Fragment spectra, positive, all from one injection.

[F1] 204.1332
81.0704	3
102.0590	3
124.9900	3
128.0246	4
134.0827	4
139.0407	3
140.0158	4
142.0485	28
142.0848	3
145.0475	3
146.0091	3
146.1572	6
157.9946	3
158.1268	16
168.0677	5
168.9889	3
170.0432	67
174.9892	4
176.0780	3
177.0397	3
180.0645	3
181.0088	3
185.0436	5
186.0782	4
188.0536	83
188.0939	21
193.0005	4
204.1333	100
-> Tentative composition C8H18N3O3+. This spectrum alone may not be enough to confirm it. Some main peaks are unassigned, so the spectrum may be mixed. It comes off at 25 s.

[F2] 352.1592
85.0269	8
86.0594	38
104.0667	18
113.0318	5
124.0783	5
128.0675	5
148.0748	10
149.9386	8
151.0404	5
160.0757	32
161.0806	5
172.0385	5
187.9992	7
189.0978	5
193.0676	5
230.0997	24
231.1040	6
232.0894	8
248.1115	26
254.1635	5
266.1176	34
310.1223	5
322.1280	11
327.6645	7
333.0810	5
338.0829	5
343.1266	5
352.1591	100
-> Low-mass fragments fit 86.0594 C4H8NO+, 85.0269 C4H5O2+. It comes off at 40 s.

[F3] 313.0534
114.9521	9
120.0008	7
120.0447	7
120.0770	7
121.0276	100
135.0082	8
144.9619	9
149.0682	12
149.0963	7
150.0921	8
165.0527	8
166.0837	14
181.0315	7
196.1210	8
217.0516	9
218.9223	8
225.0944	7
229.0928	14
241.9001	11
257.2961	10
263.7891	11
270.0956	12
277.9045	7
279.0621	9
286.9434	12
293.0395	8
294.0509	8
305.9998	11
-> Tentative composition C13H13O9+. It comes off at 46 s.

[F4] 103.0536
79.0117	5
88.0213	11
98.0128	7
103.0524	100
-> Tentative composition C8H7+. It comes off at 47 s.

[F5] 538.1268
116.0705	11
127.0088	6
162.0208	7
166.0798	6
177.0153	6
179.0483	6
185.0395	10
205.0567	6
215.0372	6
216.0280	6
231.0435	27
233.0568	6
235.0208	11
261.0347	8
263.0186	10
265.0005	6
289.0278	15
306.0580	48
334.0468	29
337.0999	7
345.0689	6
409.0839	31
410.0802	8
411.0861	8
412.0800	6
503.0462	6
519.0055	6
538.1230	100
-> Neutral losses: C5H7NO3 to 409.0839. Low-mass fragments fit 116.0705 C5H10NO2+. It comes off at 48 s.

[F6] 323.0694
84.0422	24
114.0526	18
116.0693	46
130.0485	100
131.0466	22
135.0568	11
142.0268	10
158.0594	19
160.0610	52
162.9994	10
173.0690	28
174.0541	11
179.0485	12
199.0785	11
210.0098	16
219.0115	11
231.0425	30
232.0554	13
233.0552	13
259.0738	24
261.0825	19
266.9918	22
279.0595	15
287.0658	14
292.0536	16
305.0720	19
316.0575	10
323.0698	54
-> Low-mass fragments fit 130.0485 C5H8NO3+, 116.0693 C5H10NO2+. It comes off at 48 s.

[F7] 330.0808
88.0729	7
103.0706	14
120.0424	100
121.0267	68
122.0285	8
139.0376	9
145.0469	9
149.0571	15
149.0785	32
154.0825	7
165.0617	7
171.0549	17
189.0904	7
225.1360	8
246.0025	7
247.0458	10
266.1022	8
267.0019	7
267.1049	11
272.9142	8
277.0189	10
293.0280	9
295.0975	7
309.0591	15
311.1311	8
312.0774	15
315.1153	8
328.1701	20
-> Unassigned. It comes off at 61 s.

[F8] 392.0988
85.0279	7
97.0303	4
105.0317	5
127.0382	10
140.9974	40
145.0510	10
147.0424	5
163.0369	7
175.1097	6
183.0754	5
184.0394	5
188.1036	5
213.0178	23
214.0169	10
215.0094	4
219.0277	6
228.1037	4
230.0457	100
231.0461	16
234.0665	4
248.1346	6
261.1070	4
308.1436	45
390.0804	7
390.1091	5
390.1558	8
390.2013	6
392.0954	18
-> Neutral losses: C6H10O5 to 230.0457. Low-mass fragments fit 127.0382 C6H7O3+, 85.0279 C4H5O2+. It comes off at 71 s.

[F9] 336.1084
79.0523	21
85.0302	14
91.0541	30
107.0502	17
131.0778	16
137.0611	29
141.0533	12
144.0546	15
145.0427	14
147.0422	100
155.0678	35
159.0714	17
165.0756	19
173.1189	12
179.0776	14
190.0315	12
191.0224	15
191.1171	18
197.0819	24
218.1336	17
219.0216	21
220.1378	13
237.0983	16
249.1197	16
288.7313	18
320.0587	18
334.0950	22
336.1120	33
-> Low-mass fragments fit 91.0541 C7H7+. Commonly read as 91.0541 (benzyl or tropylium), though other structures fit. It comes off at 72 s.

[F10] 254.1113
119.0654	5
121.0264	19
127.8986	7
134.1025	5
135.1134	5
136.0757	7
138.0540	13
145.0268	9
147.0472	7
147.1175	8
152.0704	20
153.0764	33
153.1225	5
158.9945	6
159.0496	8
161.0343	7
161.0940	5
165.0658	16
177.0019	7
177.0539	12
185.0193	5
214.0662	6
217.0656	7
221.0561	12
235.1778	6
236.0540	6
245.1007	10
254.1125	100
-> Low-mass fragments fit 138.0540 C7H8NO2+. It comes off at 86 s.

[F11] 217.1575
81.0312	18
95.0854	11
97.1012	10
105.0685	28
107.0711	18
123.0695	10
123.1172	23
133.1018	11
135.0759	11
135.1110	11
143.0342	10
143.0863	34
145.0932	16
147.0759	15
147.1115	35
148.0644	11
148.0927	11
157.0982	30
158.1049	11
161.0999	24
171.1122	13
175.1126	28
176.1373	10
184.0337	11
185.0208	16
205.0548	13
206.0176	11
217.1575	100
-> Tentative composition C15H21O+. Some main peaks are unassigned, so the spectrum may be mixed. It comes off at 86 s.

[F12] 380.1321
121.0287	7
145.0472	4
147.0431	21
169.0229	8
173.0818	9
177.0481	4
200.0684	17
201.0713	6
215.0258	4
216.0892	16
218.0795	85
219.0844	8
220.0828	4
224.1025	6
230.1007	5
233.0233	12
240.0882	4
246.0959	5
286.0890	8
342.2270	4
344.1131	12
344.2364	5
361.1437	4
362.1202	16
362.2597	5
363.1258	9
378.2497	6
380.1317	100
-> Neutral losses: H2O to 362.1202, C6H10O5 to 218.0795, C6H12O6 to 200.0684. It comes off at 88 s.

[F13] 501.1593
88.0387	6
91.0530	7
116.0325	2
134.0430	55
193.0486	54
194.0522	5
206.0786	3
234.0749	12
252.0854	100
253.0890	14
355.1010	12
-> Composition C22H29O13+; not identified further. This scan alone may not settle the call. It comes off at 102 s.

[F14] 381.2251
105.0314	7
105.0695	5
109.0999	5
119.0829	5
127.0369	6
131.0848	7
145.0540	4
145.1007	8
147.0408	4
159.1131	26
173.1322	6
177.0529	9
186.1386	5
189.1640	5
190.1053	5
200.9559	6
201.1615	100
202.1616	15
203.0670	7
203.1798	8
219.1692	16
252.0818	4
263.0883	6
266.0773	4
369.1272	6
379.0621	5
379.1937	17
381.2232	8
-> Likely formula C21H32O6 ([M+H]+, ion C21H33O6+). Likely class: Prenol lipids. (p = 0.79). It comes off at 106 s.
Peak assignments: 381.2232 C21H33O6+ (precursor); 203.0670 C12H11O3+; 201.1615 C15H21+; 177.0529 C10H9O3+; 145.1007 C11H13+; 131.0848 C10H11+; 127.0369 C6H7O3+; 109.0999 C8H13+; 105.0695 C8H9+

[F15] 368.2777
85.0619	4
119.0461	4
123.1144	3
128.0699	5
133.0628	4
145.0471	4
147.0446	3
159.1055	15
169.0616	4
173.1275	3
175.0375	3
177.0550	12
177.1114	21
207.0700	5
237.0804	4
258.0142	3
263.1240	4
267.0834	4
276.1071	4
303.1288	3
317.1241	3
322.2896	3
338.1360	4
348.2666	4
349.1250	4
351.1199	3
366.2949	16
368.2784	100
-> Low-mass fragments fit 128.0699 C6H10NO2+. It comes off at 106 s.

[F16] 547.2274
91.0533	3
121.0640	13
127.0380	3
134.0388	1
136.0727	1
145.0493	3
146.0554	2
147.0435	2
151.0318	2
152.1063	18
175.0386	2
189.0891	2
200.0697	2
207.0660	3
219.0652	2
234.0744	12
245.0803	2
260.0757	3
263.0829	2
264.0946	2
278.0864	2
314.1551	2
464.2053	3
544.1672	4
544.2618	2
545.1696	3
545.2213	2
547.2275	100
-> Low-mass fragments fit 152.1063 C9H14NO+, 127.0380 C6H7O3+, 121.0640 C8H9O+, 91.0533 C7H7+. Commonly read as 91.0533 (benzyl or tropylium), though other structures fit. It comes off at 110 s.

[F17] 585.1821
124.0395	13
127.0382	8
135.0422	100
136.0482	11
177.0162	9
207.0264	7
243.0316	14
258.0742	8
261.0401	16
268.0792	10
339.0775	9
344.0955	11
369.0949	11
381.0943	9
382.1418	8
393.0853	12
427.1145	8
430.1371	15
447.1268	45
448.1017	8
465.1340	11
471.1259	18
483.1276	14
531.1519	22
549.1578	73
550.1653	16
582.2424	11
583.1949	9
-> Tentative composition C24H33N4O11S+. This ion alone may not settle the call. (p = 0.73). It comes off at 131 s.
Peak assignments: 550.1653 C24H30N4O9S+•; 549.1578 C24H29N4O9S+ (2 H2O lost); 531.1519 C24H27N4O8S+ (3 H2O lost); 448.1017 C21H22NO8S+; 430.1371 C21H24N3O5S+; 268.0792 C12H14NO6+; 207.0264 C10H7O5+; 177.0162 C9H5O4+; 135.0422 C8H7O2+; 127.0382 C6H7O3+

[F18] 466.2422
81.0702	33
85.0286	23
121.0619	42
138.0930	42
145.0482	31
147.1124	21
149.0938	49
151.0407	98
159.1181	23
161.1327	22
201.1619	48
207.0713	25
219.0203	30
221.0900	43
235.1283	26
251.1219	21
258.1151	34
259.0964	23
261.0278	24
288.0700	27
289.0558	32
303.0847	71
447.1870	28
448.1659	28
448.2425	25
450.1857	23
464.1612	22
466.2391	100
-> Tentative composition C24H36NO8+. This scan alone may not settle the call. It comes off at 132 s.

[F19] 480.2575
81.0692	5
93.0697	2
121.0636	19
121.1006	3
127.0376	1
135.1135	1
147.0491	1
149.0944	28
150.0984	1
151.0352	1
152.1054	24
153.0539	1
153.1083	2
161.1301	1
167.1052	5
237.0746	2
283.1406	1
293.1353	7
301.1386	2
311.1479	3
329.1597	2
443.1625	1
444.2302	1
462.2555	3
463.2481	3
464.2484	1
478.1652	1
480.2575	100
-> Low-mass fragments fit 121.1006 C9H13+, 93.0697 C7H9+, 81.0692 C6H9+. It comes off at 135 s.

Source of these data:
Organism or sample type: Citrus sinensis
Mass spectrometer: maXis 4G
Preparation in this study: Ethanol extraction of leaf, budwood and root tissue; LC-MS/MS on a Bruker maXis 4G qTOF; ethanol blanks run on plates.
Health: Sick
Strain: Parson Brown scion
Setting: orchard grove
Material: Leaf
Extract: ethanol
Disease rating: 3
Genotype: rootstock Sour Orange
Project: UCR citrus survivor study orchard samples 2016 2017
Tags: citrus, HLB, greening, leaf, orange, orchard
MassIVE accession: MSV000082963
